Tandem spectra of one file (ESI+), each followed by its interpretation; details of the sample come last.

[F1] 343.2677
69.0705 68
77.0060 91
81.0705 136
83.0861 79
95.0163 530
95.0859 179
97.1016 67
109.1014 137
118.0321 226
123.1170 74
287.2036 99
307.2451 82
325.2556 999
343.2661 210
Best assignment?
C20H39O2S+; most likely C20H38O2S as [M+H]+. No structure assigned. Retention time: 16.2 min.
Chance of each structure for C20H38O2S [M+H]+: CCCCCC=CCC=CCCCCCCCCS(=O)CCO (in silico) (18%); none of these (82%)
Peak assignments: m/z 343.2661 C20H39O2S+ precursor; m/z 325.2556 C20H37OS+; m/z 307.2451 C20H35S+; m/z 287.2036 C16H31O2S+; m/z 123.1170 C9H15+; m/z 109.1014 C8H13+; m/z 97.1016 C7H13+; m/z 95.0859 C7H11+; m/z 95.0163 C2H7O2S+; m/z 83.0861 C6H11+; m/z 81.0705 C6H9+; m/z 77.0060 C2H5OS+; m/z 69.0705 C5H9+

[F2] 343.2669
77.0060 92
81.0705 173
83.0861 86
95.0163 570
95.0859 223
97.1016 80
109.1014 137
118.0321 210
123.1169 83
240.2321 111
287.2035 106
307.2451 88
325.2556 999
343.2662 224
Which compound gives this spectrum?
C20H39O2S+; most likely C20H38O2S as [M+H]+. No structure assigned. Retention time: 15.8 min.
Chance of each structure for C20H38O2S [M+H]+: CCCCCC=CCC=CCCCCCCCCS(=O)CCO (in silico) (18%); none of these (82%)
Peak assignments: m/z 343.2662 C20H39O2S+ precursor; m/z 325.2556 C20H37OS+; m/z 307.2451 C20H35S+; m/z 287.2035 C16H31O2S+; m/z 123.1169 C9H15+; m/z 109.1014 C8H13+; m/z 97.1016 C7H13+; m/z 95.0859 C7H11+; m/z 95.0163 C2H7O2S+; m/z 83.0861 C6H11+; m/z 81.0705 C6H9+; m/z 77.0060 C2H5OS+

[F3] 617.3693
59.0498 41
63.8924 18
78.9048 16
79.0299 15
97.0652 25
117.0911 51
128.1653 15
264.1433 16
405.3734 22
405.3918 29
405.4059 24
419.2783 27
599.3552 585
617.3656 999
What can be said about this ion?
The ion is C35H53O9+. Another ion of the same compound would help confirm this. Retention time: 16.0 min.

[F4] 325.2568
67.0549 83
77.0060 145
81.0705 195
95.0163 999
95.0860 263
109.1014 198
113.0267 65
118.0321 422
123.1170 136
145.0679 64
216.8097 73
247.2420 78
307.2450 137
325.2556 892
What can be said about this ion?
Tentative composition C20H37OS+. Another ion of the same compound would help confirm this. Retention time: 15.8 min.

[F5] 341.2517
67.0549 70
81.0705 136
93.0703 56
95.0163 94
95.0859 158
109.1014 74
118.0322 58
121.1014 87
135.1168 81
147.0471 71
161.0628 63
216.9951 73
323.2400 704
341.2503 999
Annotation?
Fragments with one fitting formula: 135.1168 C10H15+, 121.1014 C9H13+, 109.1014 C8H13+, 95.0859 C7H11+, 93.0703 C7H9+, 81.0705 C6H9+, 67.0549 C5H7+. Formula candidates: C20H37O2S+, score 0.47. Retention time: 15.9 min.

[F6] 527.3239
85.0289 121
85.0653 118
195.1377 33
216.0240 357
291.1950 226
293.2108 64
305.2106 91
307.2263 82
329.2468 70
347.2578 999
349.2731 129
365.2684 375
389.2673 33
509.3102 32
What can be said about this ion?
Tentative composition C28H47O9+. Retention time: 16.2 min.
Peak assignments: m/z 365.2684 C22H37O4+; m/z 349.2731 C22H37O3+; m/z 347.2578 C22H35O3+; m/z 329.2468 C22H33O2+; m/z 307.2263 C19H31O3+; m/z 305.2106 C19H29O3+; m/z 293.2108 C18H29O3+; m/z 291.1950 C18H27O3+; m/z 85.0653 C5H9O+; m/z 85.0289 C4H5O2+

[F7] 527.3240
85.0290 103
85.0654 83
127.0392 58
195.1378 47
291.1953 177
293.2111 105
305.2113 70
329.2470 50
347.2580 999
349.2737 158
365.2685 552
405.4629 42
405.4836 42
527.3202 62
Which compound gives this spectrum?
Tentative composition C28H47O9+. Retention time: 16.1 min.
Peak assignments: m/z 527.3202 C28H47O9+ precursor; m/z 365.2685 C22H37O4+; m/z 349.2737 C22H37O3+; m/z 347.2580 C22H35O3+; m/z 329.2470 C22H33O2+; m/z 305.2113 C19H29O3+; m/z 293.2111 C18H29O3+; m/z 291.1953 C18H27O3+; m/z 195.1378 C12H19O2+; m/z 127.0392 C6H7O3+; m/z 85.0654 C5H9O+; m/z 85.0290 C4H5O2+

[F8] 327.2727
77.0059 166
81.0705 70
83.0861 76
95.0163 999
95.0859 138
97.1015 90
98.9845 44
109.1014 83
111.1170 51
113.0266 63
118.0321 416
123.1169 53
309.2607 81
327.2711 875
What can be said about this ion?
Fragments with one fitting formula: 123.1169 C9H15+, 111.1170 C8H15+, 109.1014 C8H13+, 97.1015 C7H13+, 95.0859 C7H11+, 83.0861 C6H11+, 81.0705 C6H9+. Retention time: 16.2 min.

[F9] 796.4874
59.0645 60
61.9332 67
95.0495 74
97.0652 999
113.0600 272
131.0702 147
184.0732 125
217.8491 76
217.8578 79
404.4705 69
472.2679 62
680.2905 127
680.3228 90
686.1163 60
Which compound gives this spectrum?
C42H70NO13+; most likely C42H66O13 as [M+NH4]+. No structure assigned. Likely class: Steroids and steroid derivatives. Retention time: 16.3 min.
Chance of each structure for C42H66O13 [M+NH4]+: CC1CC(OC2C(O)CC(OC3CCC4(C)C(CCC5C4CC(O)C4(C)C(C6=CC(=O)OC6)CCC54O)C3)OC2C)OC(C)C1OC1CC(O)C(O)C(C)O1 (10%); CC1OC(OC2C(O)CC(OC3C(O)CC(OC4CCC5(C)C(CCC6C5CC(O)C5(C)C(C7=CC(=O)OC7)CCC65O)C4)OC3C)OC2C)CC(O)C1C (6%); CC1OC(OC2C(O)CC(OC3C(O)CC(OC4CCC5(C)C(CCCC56CCC5(C)C(C7=CC(=O)OC7)CCC5(O)C6)C4)OC3C)OC2C)CC(O)C1O (5%); C=C1C=C(C2C(O)CC3(O)C4CCC5CC(OC6CC(O)C(OC7CC(O)C(OC8CC(O)C(O)C(C)O8)C(C)O7)C(C)O6)CCC5(C)C4CCC23C)CO1 (5%); COC1CC(OC2C(O)CC(OC3CCC4(C)C(CCC5C4CCC4(C)C(C6=CC(=O)OC6)CCC54O)C3)OC2C)OC(C)C1OC1CC(O)C(O)C(C)O1 (in silico) (4%); none of these (70%)
Peak assignments: m/z 184.0732 C9H12O4+•; m/z 131.0702 C6H11O3+; m/z 113.0600 C6H9O2+; m/z 97.0652 C6H9O+; m/z 95.0495 C6H7O+

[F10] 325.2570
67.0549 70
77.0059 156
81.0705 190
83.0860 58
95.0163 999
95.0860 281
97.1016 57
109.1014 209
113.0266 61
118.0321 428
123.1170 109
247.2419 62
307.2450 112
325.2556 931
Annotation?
Tentative composition C20H37OS+. Another ion of the same compound would help confirm this. Retention time: 16.0 min.

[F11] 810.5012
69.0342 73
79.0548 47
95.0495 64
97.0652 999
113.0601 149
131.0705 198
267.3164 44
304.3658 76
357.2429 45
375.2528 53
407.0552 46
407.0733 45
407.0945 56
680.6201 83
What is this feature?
C43H72NO13+; most likely C43H68O13 as [M+NH4]+. No structure assigned. Likely class: Steroids and steroid derivatives. Retention time: 15.8 min.
Chance of each structure for C43H68O13 [M+NH4]+: COC1CC(OC2CCC3(C)C(CCC4C3CCC3(C)C(C5=CC(=O)OC5)CCC43O)C2)OC(C)C1OC1CC(O)C(OC2CC(O)C(OC)C(C)O2)C(C)O1 (14%); CC1OC(OC2C(O)CC(OC3C(O)CC(OC4CCC5(C)C(CCC6(C)C5CC(O)C5(C)C(C7=CC(=O)OC7)CCC65C)C4)OC3C)OC2C)CC(O)C1O (14%); COC1CC(OC2C(C)OC(OC3C(O)CC(OC4CCC5(C)C(CCC6C5CCC5(C)C(C7=CC(=O)OC7)CCC65O)C4)OC3C)CC2OC)OC(C)C1O (7%); C=C1C=C(C2CCC3(O)C4CCC5CC(OC6CC(O)C(OC7CC(O)C(OC8CC(O)C(OC)C(C)O8)C(C)O7)C(C)O6)CCC5(C)C4CC(O)C23C)CO1 (7%); none of these (58%)
Peak assignments: m/z 375.2528 C23H35O4+; m/z 357.2429 C23H33O3+; m/z 131.0705 C6H11O3+; m/z 113.0601 C6H9O2+; m/z 97.0652 C6H9O+; m/z 95.0495 C6H7O+; m/z 79.0548 C6H7+; m/z 69.0342 C4H5O+

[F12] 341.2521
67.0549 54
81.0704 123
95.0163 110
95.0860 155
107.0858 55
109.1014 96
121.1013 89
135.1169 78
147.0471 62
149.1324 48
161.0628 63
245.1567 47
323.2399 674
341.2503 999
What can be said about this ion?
Fragments with one fitting formula: 149.1324 C11H17+, 135.1169 C10H15+, 121.1013 C9H13+, 109.1014 C8H13+, 107.0858 C8H11+, 95.0860 C7H11+, 81.0704 C6H9+, 67.0549 C5H7+. Formula candidates: C20H37O2S+, score 0.39. Retention time: 16.2 min.

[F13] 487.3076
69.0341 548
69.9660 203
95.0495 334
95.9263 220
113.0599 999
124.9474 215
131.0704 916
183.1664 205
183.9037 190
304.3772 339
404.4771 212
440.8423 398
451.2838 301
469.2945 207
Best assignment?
Fragments with one fitting formula: 131.0704 C6H11O3+, 113.0599 C6H9O2+, 95.0495 C6H7O+, 69.0341 C4H5O+. Formula candidates: C29H43O6+, score 0.47. Retention time: 16.1 min.

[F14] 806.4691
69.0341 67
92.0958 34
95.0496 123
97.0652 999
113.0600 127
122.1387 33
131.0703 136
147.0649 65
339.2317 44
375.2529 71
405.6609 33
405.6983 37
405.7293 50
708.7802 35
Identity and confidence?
Tentative composition C43H68NO13+. Retention time: 15.7 min.
Peak assignments: m/z 375.2529 C23H35O4+; m/z 339.2317 C23H31O2+; m/z 147.0649 C6H11O4+; m/z 131.0703 C6H11O3+; m/z 113.0600 C6H9O2+; m/z 97.0652 C6H9O+; m/z 95.0496 C6H7O+; m/z 69.0341 C4H5O+

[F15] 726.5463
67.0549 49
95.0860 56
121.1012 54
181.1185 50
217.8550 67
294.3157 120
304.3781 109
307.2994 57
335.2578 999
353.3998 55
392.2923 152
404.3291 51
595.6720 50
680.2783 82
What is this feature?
Tentative composition C41H77NO7P+. Likely class: Glycerophospholipids. Retention time: 16.2 min.
Peak assignments: m/z 404.3291 C22H47NO3P+; m/z 392.2923 C20H43NO4P+; m/z 335.2578 C21H35O3+; m/z 307.2994 C21H39O+; m/z 294.3157 C20H40N+; m/z 121.1012 C9H13+; m/z 95.0860 C7H11+; m/z 67.0549 C5H7+

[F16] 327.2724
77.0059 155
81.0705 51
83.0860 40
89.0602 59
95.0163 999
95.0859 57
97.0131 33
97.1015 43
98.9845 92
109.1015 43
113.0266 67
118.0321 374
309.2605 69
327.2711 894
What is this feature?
Fragments with one fitting formula: 95.0859 C7H11+, 89.0602 C4H9O2+, 81.0705 C6H9+. Retention time: 15.9 min.

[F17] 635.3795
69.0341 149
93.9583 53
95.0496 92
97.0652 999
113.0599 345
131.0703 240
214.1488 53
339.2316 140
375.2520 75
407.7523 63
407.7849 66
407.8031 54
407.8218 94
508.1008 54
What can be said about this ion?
C35H55O10+; most likely C35H54O10 as [M+H]+. No structure assigned. Likely class: Steroids and steroid derivatives. Retention time: 15.8 min.
Chance of each structure for C35H54O10 [M+H]+: CC1OC(OC2C(O)CC(OC3CCC4(C)C(CCC5C4CCC4(C)C(C6=CC(=O)OC6)CCC54O)C3)OC2C)CC(O)C1O (44%); none of these (56%)
Peak assignments: m/z 375.2520 C23H35O4+; m/z 339.2316 C23H31O2+; m/z 131.0703 C6H11O3+; m/z 113.0599 C6H9O2+; m/z 97.0652 C6H9O+; m/z 95.0496 C6H7O+; m/z 69.0341 C4H5O+

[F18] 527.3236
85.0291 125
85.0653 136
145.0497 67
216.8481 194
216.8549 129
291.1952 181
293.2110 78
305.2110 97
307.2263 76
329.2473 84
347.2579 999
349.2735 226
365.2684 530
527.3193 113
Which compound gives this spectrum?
Tentative composition C28H47O9+. Retention time: 15.9 min.
Peak assignments: m/z 527.3193 C28H47O9+ precursor; m/z 365.2684 C22H37O4+; m/z 349.2735 C22H37O3+; m/z 347.2579 C22H35O3+; m/z 329.2473 C22H33O2+; m/z 307.2263 C19H31O3+; m/z 305.2110 C19H29O3+; m/z 293.2110 C18H29O3+; m/z 291.1952 C18H27O3+; m/z 145.0497 C6H9O4+; m/z 85.0653 C5H9O+; m/z 85.0291 C4H5O2+

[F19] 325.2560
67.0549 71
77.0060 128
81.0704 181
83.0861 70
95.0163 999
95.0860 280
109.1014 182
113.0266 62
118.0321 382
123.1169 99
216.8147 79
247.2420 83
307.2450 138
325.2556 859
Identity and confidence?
Tentative composition C20H37OS+. Another ion of the same compound would help confirm this. Retention time: 15.7 min.

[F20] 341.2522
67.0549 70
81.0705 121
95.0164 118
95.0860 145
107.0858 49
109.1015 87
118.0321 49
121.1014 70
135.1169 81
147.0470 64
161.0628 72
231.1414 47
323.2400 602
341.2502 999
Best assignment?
Fragments with one fitting formula: 135.1169 C10H15+, 121.1014 C9H13+, 109.1015 C8H13+, 107.0858 C8H11+, 95.0860 C7H11+, 81.0705 C6H9+, 67.0549 C5H7+. Formula candidates: C20H37O2S+, score 0.12. Retention time: 16.0 min.

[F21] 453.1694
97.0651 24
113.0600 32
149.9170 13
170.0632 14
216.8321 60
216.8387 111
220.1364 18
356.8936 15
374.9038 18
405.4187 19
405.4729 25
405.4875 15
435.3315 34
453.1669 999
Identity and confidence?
Fragments with one fitting formula: 113.0600 C6H9O2+, 97.0651 C6H9O+. Retention time: 16.0 min.

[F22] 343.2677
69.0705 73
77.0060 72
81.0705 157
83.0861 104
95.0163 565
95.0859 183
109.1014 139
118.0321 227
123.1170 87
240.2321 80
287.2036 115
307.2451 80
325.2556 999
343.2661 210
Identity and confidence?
C20H39O2S+; most likely C20H38O2S as [M+H]+. No structure assigned. Retention time: 16.0 min.
Chance of each structure for C20H38O2S [M+H]+: CCCCCC=CCC=CCCCCCCCCS(=O)CCO (in silico) (18%); none of these (82%)
Peak assignments: m/z 343.2661 C20H39O2S+ precursor; m/z 325.2556 C20H37OS+; m/z 307.2451 C20H35S+; m/z 287.2036 C16H31O2S+; m/z 123.1170 C9H15+; m/z 109.1014 C8H13+; m/z 95.0859 C7H11+; m/z 95.0163 C2H7O2S+; m/z 83.0861 C6H11+; m/z 81.0705 C6H9+; m/z 77.0060 C2H5OS+; m/z 69.0705 C5H9+

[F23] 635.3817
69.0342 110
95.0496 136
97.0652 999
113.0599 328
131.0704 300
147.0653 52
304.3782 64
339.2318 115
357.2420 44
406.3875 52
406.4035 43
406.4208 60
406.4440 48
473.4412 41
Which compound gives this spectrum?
C35H55O10+; most likely C35H54O10 as [M+H]+. No structure assigned. Likely class: Steroids and steroid derivatives. Retention time: 15.9 min.
Chance of each structure for C35H54O10 [M+H]+: CC1OC(OC2C(O)CC(OC3CCC4(C)C(CCC5C4CCC4(C)C(C6=CC(=O)OC6)CCC54O)C3)OC2C)CC(O)C1O (44%); none of these (56%)
Peak assignments: m/z 357.2420 C23H33O3+; m/z 339.2318 C23H31O2+; m/z 147.0653 C6H11O4+; m/z 131.0704 C6H11O3+; m/z 113.0599 C6H9O2+; m/z 97.0652 C6H9O+; m/z 95.0496 C6H7O+; m/z 69.0342 C4H5O+

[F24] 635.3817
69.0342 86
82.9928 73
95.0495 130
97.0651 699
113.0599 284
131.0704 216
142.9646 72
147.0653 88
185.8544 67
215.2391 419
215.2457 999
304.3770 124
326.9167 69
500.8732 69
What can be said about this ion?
Tentative composition C35H55O10+. Some main peaks are unassigned, so the spectrum may be mixed. Retention time: 16.3 min.

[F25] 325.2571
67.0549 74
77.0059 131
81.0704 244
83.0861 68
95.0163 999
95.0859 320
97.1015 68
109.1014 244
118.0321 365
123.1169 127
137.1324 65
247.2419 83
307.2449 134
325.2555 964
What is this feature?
Tentative composition C20H37OS+. Another ion of the same compound would help confirm this. Retention time: 16.2 min.

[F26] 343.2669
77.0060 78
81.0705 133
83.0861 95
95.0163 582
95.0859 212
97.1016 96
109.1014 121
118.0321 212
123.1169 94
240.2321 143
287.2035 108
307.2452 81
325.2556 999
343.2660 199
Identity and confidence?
C20H39O2S+; most likely C20H38O2S as [M+H]+. No structure assigned. Retention time: 15.7 min.
Chance of each structure for C20H38O2S [M+H]+: CCCCCC=CCC=CCCCCCCCCS(=O)CCO (in silico) (18%); none of these (82%)
Peak assignments: m/z 343.2660 C20H39O2S+ precursor; m/z 325.2556 C20H37OS+; m/z 307.2452 C20H35S+; m/z 287.2035 C16H31O2S+; m/z 123.1169 C9H15+; m/z 109.1014 C8H13+; m/z 97.1016 C7H13+; m/z 95.0859 C7H11+; m/z 95.0163 C2H7O2S+; m/z 83.0861 C6H11+; m/z 81.0705 C6H9+; m/z 77.0060 C2H5OS+

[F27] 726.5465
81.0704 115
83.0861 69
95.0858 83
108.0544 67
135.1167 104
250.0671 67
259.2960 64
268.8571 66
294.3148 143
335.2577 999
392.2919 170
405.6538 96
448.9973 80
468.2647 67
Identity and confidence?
Tentative composition C41H77NO7P+. Likely class: Glycerophospholipids. A better scan would help confirm this. Retention time: 16.1 min.
Peak assignments: m/z 392.2919 C20H43NO4P+; m/z 335.2577 C21H35O3+; m/z 294.3148 C20H40N+; m/z 135.1167 C10H15+; m/z 95.0858 C7H11+; m/z 83.0861 C6H11+; m/z 81.0704 C6H9+

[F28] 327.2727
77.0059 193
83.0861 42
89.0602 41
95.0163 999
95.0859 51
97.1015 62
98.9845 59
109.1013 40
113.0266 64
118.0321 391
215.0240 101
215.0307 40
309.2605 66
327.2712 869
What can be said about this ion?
Fragments with one fitting formula: 97.1015 C7H13+, 95.0859 C7H11+. Retention time: 16.0 min.

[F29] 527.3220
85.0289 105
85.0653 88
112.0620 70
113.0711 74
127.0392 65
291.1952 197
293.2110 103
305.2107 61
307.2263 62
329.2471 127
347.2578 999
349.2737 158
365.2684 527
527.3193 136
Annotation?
Tentative composition C28H47O9+. Retention time: 15.7 min.
Peak assignments: m/z 527.3193 C28H47O9+ precursor; m/z 365.2684 C22H37O4+; m/z 349.2737 C22H37O3+; m/z 347.2578 C22H35O3+; m/z 329.2471 C22H33O2+; m/z 307.2263 C19H31O3+; m/z 305.2107 C19H29O3+; m/z 293.2110 C18H29O3+; m/z 291.1952 C18H27O3+; m/z 127.0392 C6H7O3+; m/z 85.0653 C5H9O+; m/z 85.0289 C4H5O2+

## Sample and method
Organism: Euploea core
Acquired on: Q Exactive
Study design: Untargeted metabolomics of a gut segment (midgut, MG1) from the butterfly Euploea core.
Dataset: Euploeacore ECMG1gutsegment untargeted mzxml
Keywords: euploea core
MassIVE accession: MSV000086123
